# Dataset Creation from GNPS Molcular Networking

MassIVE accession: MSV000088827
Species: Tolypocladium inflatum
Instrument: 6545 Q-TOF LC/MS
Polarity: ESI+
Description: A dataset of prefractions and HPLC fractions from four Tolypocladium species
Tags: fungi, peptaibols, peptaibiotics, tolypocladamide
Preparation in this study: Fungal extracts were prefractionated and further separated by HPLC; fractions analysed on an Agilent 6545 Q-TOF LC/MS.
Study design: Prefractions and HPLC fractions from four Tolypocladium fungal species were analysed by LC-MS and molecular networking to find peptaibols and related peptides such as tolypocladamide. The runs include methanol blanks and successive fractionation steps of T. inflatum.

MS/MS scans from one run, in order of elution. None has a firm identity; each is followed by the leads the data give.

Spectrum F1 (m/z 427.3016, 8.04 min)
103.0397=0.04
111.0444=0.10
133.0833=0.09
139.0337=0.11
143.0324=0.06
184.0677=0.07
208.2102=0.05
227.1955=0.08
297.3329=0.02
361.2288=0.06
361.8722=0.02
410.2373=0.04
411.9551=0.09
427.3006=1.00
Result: By mass alone: 111.0444 C6H7O2+, 103.0397 C4H7O3+. No formula scored well. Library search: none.

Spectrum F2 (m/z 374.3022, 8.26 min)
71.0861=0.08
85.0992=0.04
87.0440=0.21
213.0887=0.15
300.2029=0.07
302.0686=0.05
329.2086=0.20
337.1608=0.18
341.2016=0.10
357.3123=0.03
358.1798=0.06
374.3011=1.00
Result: By mass alone: 87.0440 C4H7O2+, 71.0861 C5H11+. No formula scored well. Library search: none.

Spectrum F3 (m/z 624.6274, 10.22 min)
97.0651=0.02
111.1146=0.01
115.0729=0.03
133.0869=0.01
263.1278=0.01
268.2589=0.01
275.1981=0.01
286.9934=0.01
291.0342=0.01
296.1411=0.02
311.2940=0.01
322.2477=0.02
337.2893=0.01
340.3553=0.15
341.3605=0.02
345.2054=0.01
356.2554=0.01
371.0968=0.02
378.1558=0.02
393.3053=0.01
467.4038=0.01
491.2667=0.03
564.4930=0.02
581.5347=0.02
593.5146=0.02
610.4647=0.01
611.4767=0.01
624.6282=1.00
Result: Tentative composition C40H82NO3+.

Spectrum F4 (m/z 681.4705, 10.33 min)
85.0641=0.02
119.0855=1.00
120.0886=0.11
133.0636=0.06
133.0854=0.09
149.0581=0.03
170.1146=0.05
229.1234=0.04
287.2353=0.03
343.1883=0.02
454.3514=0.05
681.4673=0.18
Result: Tentative composition C42H65O7+. This ion alone may not settle the call. Confidence 0.54.
Assigned peaks: 119.0855 C9H11+ | 133.0636 C9H9O+ | 681.4673 C42H65O7+ (precursor)

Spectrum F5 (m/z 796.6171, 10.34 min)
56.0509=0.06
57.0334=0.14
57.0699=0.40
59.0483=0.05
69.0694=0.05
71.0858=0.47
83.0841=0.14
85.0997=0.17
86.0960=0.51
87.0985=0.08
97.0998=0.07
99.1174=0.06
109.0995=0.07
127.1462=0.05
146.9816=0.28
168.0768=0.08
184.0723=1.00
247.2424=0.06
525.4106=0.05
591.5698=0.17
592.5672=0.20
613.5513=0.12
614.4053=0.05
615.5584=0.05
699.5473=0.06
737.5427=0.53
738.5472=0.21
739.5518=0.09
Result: Tentative composition C44H88NNaO7P+. Confidence 0.73.
Assigned peaks: 57.0334 C3H5O+ | 57.0699 C4H9+ | 59.0483 C3H7O+ | 69.0694 C5H9+ | 71.0858 C5H11+ | 86.0960 C5H12N+ | 99.1174 C7H15+ | 146.9816 C2H5NaO4P+ | 247.2424 C18H31+ | 592.5672 C38H74NO3+ | 737.5427 C41H79NaO7P+

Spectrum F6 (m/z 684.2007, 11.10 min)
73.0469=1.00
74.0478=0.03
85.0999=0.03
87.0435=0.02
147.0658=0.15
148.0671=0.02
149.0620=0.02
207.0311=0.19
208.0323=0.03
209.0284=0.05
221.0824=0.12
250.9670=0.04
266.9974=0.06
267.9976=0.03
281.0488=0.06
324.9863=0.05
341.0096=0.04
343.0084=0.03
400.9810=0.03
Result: Likely siloxane background ion. Confidence 0.95.

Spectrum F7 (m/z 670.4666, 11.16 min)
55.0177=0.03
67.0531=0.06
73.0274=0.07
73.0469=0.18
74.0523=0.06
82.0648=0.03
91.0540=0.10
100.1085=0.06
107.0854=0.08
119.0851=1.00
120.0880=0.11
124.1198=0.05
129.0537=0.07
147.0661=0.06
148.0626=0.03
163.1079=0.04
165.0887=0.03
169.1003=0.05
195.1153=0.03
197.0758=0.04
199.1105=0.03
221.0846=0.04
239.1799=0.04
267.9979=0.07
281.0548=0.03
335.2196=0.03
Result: Tentative composition C40H64NO7+. Confidence 0.59.
Assigned peaks: 73.0274 C3H5O2+ | 91.0540 C7H7+ | 107.0854 C8H11+ | 119.0851 C9H11+ | 129.0537 C6H9O3+ | 169.1003 C13H13+

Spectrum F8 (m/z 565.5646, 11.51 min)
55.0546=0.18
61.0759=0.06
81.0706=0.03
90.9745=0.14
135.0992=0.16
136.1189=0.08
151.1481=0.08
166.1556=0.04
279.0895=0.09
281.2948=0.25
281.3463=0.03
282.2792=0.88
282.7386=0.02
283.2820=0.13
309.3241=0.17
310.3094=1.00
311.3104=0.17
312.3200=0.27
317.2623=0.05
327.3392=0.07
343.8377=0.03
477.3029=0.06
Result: Tentatively N-[2-(hexadecanoylamino)ethyl]octadecanamide, CCCCCCCCCCCCCCCCCC(=O)NCCNC(=O)CCCCCCCCCCCCCCC or a related isomer (C36H72N2O2, [M+H]+). This scan alone may not settle the call. Confidence 0.65.
Assigned peaks: 55.0546 C4H7+ | 61.0759 C2H9N2+ | 151.1481 C11H19+ | 281.2948 C18H37N2+ | 282.2792 C18H36NO+ | 309.3241 C20H41N2+ | 310.3094 C20H40NO+
Structure candidates for C36H72N2O2 [M+H]+, most likely first: N-[2-(hexadecanoylamino)ethyl]octadecanamide, CCCCCCCCCCCCCCCCCC(=O)NCCNC(=O)CCCCCCCCCCCCCCC, p=65% | other, p=35%

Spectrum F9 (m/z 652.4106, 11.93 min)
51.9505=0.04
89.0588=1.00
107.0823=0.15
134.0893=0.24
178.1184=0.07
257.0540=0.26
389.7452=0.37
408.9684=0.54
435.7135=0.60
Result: Tentative composition C28H62NO15+. Much of the strong signal is not assigned to this ion.
